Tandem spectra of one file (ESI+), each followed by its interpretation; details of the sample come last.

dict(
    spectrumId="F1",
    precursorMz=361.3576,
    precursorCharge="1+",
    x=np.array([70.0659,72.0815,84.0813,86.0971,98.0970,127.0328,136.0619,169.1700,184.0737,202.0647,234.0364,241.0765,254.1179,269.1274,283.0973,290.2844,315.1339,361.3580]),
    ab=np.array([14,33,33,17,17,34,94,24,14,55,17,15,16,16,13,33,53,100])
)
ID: Best ion formula, uncertain: C24H45N2+. Much of the strong signal is not assigned to this ion. RT 1.5 min.

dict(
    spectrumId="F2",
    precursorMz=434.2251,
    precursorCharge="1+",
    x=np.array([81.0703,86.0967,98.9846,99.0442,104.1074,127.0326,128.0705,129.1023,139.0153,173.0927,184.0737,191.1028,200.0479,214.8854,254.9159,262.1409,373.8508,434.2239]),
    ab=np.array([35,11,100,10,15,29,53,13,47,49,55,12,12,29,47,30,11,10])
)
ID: By mass alone: 173.0927 C7H13N2O3+, 129.1023 C6H13N2O+, 104.1074 C5H14NO+, 99.0442 C5H7O2+, 86.0967 C5H12N+, 81.0703 C6H9+. RT 2.5 min.

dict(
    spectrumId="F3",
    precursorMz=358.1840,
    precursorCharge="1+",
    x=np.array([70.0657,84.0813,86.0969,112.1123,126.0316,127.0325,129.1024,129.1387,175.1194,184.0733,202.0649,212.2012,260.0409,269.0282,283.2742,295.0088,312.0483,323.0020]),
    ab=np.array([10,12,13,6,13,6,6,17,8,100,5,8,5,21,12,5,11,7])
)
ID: By mass alone: 129.1387 C7H17N2+, 129.1024 C6H13N2O+, 112.1123 C7H14N+, 86.0969 C5H12N+, 84.0813 C5H10N+, 70.0657 C4H8N+. RT 1.1 min.

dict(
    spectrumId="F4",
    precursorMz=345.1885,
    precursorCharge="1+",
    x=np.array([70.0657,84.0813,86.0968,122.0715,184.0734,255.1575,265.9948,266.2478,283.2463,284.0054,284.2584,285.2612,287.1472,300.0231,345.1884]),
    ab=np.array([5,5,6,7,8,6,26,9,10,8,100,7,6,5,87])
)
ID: By mass alone: 122.0715 C6H8N3+, 86.0968 C5H12N+, 70.0657 C4H8N+. RT 2.3 min.

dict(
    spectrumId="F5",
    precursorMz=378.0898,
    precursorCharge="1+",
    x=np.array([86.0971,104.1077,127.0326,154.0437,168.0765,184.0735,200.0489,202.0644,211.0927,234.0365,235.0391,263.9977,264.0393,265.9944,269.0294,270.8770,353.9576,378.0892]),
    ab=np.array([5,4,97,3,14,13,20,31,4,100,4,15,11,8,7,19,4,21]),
    label=["C5H12N+","C5H14NO+","C5H7N2S+","","C7H10N3O2+","C9H12O4+•","C7H10N3O2S+","C7H12N3O2S+","","C7H12N3O2S2+","","","","","","","","precursor"]
)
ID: Ion C12H20N5O5S2+, likely [M+H]+ of C12H19N5O5S2; structure open. (p = 0.81). RT 2.0 min.
Structure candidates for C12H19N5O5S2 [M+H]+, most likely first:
0.16 Cn1cnc(SSCC(N)C(=O)NCC(=O)O)c1CC(N)C(=O)O (in silico)
0.84 none of these

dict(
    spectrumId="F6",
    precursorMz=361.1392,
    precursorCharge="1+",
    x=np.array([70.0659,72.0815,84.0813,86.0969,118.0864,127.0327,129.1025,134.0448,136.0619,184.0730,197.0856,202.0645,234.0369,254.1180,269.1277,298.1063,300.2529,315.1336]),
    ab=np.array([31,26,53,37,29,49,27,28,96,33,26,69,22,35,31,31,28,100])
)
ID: By mass alone: 136.0619 C5H6N5+, 129.1025 C6H13N2O+, 118.0864 C5H12NO2+, 86.0969 C5H12N+, 84.0813 C5H10N+, 72.0815 C4H10N+, 70.0659 C4H8N+. Possible markers: 136.0619 (protonated adenine), 84.0813 (lysine or pipecolate immonium), 70.0659 (proline immonium). RT 1.5 min.

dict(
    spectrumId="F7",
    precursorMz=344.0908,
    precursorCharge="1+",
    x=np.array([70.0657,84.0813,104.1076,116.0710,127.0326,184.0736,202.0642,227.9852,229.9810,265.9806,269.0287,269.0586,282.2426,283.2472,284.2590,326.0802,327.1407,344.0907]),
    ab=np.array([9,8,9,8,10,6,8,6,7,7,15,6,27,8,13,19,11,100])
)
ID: Precursor loses H2O to 326.0802, C2H5NO2 to 269.0586. By mass alone: 116.0710 C5H10NO2+, 104.1076 C5H14NO+, 84.0813 C5H10N+, 70.0657 C4H8N+. Possible markers: 104.1076 (choline), 84.0813 (lysine or pipecolate immonium), 70.0657 (proline immonium). RT 1.2 min.

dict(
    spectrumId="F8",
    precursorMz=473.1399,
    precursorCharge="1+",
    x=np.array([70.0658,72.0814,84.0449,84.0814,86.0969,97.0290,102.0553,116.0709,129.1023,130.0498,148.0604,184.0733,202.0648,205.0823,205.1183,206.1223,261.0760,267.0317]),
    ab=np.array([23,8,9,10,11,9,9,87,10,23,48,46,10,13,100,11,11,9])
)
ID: By mass alone: 130.0498 C5H8NO3+, 129.1023 C6H13N2O+, 116.0709 C5H10NO2+, 102.0553 C4H8NO2+, 97.0290 C5H5O2+, 86.0969 C5H12N+, 84.0814 C5H10N+, 84.0449 C4H6NO+, 72.0814 C4H10N+, 70.0658 C4H8N+. Possible markers: 70.0658 (proline immonium). RT 1.5 min.

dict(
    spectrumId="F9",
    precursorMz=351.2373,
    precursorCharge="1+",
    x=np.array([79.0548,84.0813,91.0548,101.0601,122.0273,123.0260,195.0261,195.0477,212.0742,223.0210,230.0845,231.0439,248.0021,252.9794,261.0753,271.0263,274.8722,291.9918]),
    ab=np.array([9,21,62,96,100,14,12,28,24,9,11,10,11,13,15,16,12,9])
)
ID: By mass alone: 101.0601 C5H9O2+, 91.0548 C7H7+, 84.0813 C5H10N+, 79.0548 C6H7+. Possible markers: 91.0548 (benzyl or tropylium), 84.0813 (lysine or pipecolate immonium). RT 1.4 min.

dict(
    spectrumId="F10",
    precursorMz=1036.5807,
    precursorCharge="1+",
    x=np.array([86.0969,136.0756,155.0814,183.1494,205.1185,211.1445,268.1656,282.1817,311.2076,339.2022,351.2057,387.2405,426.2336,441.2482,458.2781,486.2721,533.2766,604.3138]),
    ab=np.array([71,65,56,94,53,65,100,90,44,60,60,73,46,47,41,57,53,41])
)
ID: By mass alone: 86.0969 C5H12N+. Possible markers: 86.0969 (leucine or isoleucine immonium). RT 1.3 min.

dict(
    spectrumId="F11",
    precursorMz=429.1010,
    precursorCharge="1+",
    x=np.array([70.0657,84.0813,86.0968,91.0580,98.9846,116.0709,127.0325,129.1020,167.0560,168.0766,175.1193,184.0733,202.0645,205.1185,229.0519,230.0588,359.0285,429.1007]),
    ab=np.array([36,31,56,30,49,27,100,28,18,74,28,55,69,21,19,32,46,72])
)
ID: By mass alone: 116.0709 C5H10NO2+, 86.0968 C5H12N+, 84.0813 C5H10N+, 70.0657 C4H8N+. Possible markers: 84.0813 (lysine or pipecolate immonium), 70.0657 (proline immonium). RT 1.2 min.

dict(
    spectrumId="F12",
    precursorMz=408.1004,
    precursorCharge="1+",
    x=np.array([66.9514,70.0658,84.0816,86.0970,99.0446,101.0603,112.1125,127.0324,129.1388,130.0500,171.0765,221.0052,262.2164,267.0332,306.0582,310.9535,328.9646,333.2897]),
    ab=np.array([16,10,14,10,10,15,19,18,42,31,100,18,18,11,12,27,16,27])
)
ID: By mass alone: 171.0765 C7H11N2O3+, 130.0500 C5H8NO3+, 129.1388 C7H17N2+, 112.1125 C7H14N+, 101.0603 C5H9O2+, 99.0446 C5H7O2+, 86.0970 C5H12N+, 84.0816 C5H10N+, 70.0658 C4H8N+. RT 1.5 min.

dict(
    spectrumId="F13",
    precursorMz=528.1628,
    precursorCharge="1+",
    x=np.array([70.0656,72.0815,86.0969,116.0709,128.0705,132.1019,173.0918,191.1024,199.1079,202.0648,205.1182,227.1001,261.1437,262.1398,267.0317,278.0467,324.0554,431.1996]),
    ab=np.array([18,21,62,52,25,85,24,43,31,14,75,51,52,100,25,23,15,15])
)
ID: By mass alone: 132.1019 C6H14NO2+, 116.0709 C5H10NO2+, 86.0969 C5H12N+, 72.0815 C4H10N+, 70.0656 C4H8N+. Possible markers: 70.0656 (proline immonium). RT 1.1 min.

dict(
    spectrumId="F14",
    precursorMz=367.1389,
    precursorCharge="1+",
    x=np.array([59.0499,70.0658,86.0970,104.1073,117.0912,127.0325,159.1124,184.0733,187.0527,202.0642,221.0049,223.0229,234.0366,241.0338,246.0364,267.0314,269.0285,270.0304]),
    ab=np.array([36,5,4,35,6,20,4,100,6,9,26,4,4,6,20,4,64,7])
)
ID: The ion at 184.0733 would be the monomer if this is a proton-bound dimer. By mass alone: 117.0912 C6H13O2+, 104.1073 C5H14NO+, 70.0658 C4H8N+. Possible markers: 104.1073 (choline). RT 1.4 min.

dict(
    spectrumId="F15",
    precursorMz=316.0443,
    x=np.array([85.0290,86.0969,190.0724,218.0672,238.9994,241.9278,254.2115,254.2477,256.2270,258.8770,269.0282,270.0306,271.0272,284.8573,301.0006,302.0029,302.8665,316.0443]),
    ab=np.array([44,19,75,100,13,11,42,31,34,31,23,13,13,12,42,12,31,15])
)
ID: Precursor loses H3PO4 to 218.0672. By mass alone: 86.0969 C5H12N+, 85.0290 C4H5O2+. RT 2.9 min.

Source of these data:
Species: Bathymodiolus childressi
Mass spectrometer: Q Exactive
Preparation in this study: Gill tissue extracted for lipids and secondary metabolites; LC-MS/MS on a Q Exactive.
Material: gill tissue
Data set: Bathymodiolus comp
